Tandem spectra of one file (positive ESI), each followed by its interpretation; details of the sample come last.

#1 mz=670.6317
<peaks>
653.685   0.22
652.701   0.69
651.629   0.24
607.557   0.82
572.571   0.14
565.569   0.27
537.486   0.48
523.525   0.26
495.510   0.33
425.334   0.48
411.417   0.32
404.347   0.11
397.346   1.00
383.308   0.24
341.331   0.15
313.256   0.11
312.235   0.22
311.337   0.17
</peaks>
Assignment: Best ion formula, uncertain: C41H84NO5+. Eluted at 63.7 min.

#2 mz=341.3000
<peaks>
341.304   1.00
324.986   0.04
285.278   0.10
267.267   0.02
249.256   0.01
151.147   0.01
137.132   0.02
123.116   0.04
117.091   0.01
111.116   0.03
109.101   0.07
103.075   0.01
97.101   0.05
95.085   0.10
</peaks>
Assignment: By mass alone: 137.132 C10H17+, 123.116 C9H15+, 117.091 C6H13O2+, 111.116 C8H15+, 109.101 C8H13+, 103.075 C5H11O2+, 97.101 C7H13+, 95.085 C7H11+. Formula: undetermined. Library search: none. Eluted at 63.7 min.

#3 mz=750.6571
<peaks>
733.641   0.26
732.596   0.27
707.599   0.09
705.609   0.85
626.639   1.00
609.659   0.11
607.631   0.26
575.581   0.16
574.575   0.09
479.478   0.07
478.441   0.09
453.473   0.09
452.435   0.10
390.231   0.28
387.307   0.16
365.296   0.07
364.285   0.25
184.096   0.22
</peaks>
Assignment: Best ion formula, uncertain: C46H88NO6+. This scan alone may not settle the call. Eluted at 64.4 min.

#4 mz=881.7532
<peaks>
863.790   0.34
797.737   0.03
783.724   0.06 <C52H95O4+>
769.698   0.08
755.693   0.06
740.755   0.06
625.560   0.04
617.582   0.04
615.567   0.03
603.601   0.04
601.529   0.06
600.204   0.05
599.536   1.00 <C40H71O3+>
597.566   0.05
581.565   0.03
543.536   0.05 <C34H71O4+>
525.538   0.08 <C38H69+>
339.271   0.04
</peaks>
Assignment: Likely formula C57H100O6 ([M+H]+, ion C57H101O6+). Likely class: Glycerolipids. This scan alone may not settle the call. Estimated probability 0.78. Eluted at 65.2 min.

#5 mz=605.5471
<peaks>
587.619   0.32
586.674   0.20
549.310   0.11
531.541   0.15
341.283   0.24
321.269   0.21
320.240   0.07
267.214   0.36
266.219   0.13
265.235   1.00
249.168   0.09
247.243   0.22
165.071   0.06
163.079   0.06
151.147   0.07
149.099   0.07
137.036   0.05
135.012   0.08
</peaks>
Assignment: Best ion formula, uncertain: C39H73O4+. Eluted at 65.4 min.

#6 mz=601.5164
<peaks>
601.517   1.00 <C39H69O4+ (precursor)>
545.492   0.21 <C36H65O3+>
527.481   0.11 <C36H63O2+>
265.252   0.06 <C18H33O+>
263.236   0.11 <C18H31O+>
163.148   0.04 <C12H19+>
149.132   0.07 <C11H17+>
137.132   0.06 <C10H17+>
135.116   0.11 <C10H15+>
133.101   0.04 <C10H13+>
123.117   0.11 <C9H15+>
121.101   0.13 <C9H13+>
111.117   0.04 <C8H15+>
109.101   0.18 <C8H13+>
107.085   0.06 <C8H11+>
97.101   0.09 <C7H13+>
95.085   0.26 <C7H11+>
93.070   0.06 <C7H9+>
</peaks>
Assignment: Best ion formula, uncertain: C39H69O4+. Estimated probability 0.85. Eluted at 65.8 min.

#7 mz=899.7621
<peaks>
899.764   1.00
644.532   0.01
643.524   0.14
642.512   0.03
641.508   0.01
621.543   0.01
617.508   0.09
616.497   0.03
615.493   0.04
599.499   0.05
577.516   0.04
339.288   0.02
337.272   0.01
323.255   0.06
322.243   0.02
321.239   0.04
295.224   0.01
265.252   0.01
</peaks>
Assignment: Formula: undetermined. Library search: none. Eluted at 66.9 min.

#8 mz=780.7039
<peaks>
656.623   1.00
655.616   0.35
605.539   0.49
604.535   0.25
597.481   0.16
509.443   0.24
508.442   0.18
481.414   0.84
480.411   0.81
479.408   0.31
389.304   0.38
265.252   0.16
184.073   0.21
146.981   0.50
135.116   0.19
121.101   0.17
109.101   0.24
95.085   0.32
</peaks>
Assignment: Ion formula C48H94NO6+; adduct and structure open. Eluted at 67.1 min.

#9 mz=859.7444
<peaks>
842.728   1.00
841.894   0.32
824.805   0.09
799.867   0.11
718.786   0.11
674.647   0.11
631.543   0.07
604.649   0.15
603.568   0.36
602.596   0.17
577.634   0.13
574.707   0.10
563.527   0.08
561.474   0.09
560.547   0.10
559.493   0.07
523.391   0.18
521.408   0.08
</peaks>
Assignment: Best ion formula, uncertain: C53H99N2O6+. This ion alone may not settle the call. Eluted at 67.8 min.

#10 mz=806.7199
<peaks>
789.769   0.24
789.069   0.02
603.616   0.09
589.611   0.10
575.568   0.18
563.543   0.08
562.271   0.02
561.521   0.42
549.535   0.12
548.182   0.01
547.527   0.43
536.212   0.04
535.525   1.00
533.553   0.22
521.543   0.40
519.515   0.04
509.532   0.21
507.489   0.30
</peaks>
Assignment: Ion formula C50H96NO6+; adduct and structure open. This scan alone may not settle the call. Eluted at 68.2 min.

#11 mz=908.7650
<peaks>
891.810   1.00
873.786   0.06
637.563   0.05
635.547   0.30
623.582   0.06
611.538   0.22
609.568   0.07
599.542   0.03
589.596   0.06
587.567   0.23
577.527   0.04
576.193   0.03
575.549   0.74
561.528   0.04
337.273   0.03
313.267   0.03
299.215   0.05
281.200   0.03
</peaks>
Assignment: Best ion formula, uncertain: C58H102NO6+. Eluted at 68.5 min.

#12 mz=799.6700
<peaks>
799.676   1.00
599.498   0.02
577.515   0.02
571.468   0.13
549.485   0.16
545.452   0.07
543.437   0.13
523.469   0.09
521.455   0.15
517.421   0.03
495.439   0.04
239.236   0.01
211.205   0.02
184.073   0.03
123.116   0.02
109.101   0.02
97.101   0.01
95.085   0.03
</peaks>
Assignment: By mass alone: 123.116 C9H15+, 109.101 C8H13+, 97.101 C7H13+, 95.085 C7H11+. Formula: undetermined. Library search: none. Eluted at 68.7 min.

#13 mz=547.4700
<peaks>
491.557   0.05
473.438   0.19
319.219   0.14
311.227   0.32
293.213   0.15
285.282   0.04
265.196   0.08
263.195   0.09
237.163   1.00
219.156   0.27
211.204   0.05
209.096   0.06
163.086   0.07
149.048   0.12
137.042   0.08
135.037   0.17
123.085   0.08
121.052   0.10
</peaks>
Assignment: Ion formula C35H63O4+; adduct and structure open. This scan alone may not settle the call. Eluted at 68.8 min.

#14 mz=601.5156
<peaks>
601.518   0.53 <C39H69O4+ (precursor)>
265.252   0.16 <C18H33O+>
263.237   0.22 <C18H31O+>
163.148   0.14 <C12H19+>
161.132   0.12 <C12H17+>
149.132   0.24 <C11H17+>
147.117   0.11 <C11H15+>
137.132   0.16 <C10H17+>
135.117   0.45 <C10H15+>
133.101   0.14 <C10H13+>
123.117   0.35 <C9H15+>
121.101   0.50 <C9H13+>
111.117   0.12 <C8H15+>
109.101   0.64 <C8H13+>
107.085   0.25 <C8H11+>
97.101   0.31 <C7H13+>
95.085   1.00 <C7H11+>
93.070   0.26 <C7H9+>
</peaks>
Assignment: Likely formula C39H70O5 ([M+H-H2O]+, ion C39H69O4+). Estimated probability 0.85. Eluted at 69.0 min.

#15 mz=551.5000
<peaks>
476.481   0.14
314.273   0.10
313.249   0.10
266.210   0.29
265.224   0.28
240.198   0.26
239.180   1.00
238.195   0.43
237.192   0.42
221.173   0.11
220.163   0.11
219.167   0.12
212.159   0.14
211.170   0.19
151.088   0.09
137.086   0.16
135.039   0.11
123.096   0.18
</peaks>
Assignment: Ion formula C35H67O4+; adduct and structure open. This scan alone may not settle the call. Eluted at 69.7 min.

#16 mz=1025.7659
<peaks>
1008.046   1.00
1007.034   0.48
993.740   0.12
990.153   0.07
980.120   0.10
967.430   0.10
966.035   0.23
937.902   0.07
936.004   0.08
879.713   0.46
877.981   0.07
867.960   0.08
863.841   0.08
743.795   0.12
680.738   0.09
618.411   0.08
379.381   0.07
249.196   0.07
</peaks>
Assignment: Losses from the precursor: CH4O to 993.740, C6H10O4 to 879.713. Formula: undetermined. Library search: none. Eluted at 69.9 min.

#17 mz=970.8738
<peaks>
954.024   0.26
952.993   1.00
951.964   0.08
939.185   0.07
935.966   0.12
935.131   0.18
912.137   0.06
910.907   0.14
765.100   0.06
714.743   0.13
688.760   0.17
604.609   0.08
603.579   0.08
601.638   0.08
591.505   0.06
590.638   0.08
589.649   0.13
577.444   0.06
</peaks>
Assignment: Best ion formula, uncertain: C62H116NO6+. Eluted at 70.4 min.

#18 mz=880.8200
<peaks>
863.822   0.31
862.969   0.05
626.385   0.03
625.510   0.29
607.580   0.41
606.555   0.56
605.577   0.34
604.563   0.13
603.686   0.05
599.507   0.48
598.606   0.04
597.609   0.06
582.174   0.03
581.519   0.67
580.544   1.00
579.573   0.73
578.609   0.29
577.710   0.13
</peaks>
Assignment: Best ion formula, uncertain: C55H108NO6+. The selected precursor is its M+2 isotope peak. Eluted at 70.5 min.

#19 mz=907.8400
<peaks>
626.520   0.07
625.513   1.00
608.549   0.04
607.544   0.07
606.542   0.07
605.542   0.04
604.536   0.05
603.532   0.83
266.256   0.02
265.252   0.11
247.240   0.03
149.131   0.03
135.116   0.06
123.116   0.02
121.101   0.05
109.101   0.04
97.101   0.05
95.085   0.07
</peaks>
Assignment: By mass alone: 135.116 C10H15+, 95.085 C7H11+. Formula: undetermined. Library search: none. Eluted at 70.6 min.

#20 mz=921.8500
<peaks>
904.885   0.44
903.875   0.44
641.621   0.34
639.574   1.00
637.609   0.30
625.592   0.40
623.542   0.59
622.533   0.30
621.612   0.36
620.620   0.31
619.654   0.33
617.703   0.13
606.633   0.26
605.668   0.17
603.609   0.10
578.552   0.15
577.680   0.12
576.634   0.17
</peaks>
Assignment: Best ion formula, uncertain: C57H113N2O6+. This ion alone may not settle the call. Eluted at 71.4 min.

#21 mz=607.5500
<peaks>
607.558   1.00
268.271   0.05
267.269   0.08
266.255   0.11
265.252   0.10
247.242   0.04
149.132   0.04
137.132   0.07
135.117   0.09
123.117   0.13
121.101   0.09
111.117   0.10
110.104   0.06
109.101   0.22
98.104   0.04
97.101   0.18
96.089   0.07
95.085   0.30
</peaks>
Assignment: By mass alone: 149.132 C11H17+, 137.132 C10H17+, 135.117 C10H15+, 123.117 C9H15+, 121.101 C9H13+, 111.117 C8H15+, 109.101 C8H13+, 97.101 C7H13+, 95.085 C7H11+. Formula: undetermined. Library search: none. Eluted at 71.6 min.

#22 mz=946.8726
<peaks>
929.969   0.34
928.836   0.08
701.846   0.06
675.737   0.28 <C47H95O+>
673.683   0.98 <C46H89O2+>
661.736   0.06
649.673   1.00
648.315   0.07
647.655   0.94
645.672   0.42
633.701   0.06
631.744   0.11
619.674   0.08 <C43H87O+>
617.733   0.08
605.710   0.08
603.605   0.69 <C41H79O2+>
577.671   0.10
575.570   0.88
</peaks>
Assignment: Best ion formula, uncertain: C60H116NO6+. Likely class: Glycerolipids. Estimated probability 0.66. Eluted at 72.7 min.

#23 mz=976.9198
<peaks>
960.859   0.28
959.892   0.30
919.921   0.06
706.807   0.11
706.027   0.06
704.728   0.87 <C47H94NO2+>
703.690   0.28
692.801   0.10
691.671   0.07
678.723   1.00
677.771   0.25
676.654   0.44
675.662   0.12 <C45H87O3+>
606.695   0.33
605.624   0.23 <C41H81O2+>
591.609   0.07
578.527   0.62
577.521   0.47
</peaks>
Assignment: Best ion formula, uncertain: C62H122NO6+. Likely class: Glycerolipids. Estimated probability 0.80. Eluted at 73.8 min.

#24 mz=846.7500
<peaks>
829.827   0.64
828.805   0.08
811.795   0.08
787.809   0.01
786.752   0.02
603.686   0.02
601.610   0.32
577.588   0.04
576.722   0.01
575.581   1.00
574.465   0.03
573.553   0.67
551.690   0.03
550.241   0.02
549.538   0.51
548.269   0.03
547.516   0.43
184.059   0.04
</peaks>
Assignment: Best ion formula, uncertain: C53H100NO6+. Eluted at 74.0 min.

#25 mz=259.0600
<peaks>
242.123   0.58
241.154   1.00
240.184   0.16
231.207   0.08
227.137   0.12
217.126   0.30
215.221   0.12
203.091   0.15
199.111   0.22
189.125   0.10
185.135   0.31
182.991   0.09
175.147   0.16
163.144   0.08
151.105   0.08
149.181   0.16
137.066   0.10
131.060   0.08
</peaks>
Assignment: Formula: undetermined. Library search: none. Eluted at 76.0 min.

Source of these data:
Species: Mus musculus
Instrument: LTQ Orbitrap Velos
Study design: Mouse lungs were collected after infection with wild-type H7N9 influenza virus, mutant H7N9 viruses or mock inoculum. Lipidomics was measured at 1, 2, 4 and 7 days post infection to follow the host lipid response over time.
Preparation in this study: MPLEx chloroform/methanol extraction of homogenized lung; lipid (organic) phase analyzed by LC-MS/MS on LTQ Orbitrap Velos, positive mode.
Time: 1 days
Material: lung
Method: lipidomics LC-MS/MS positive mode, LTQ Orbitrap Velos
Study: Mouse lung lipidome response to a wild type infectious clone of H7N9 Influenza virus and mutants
Keywords: omics, lipidomics, H7N9
Repository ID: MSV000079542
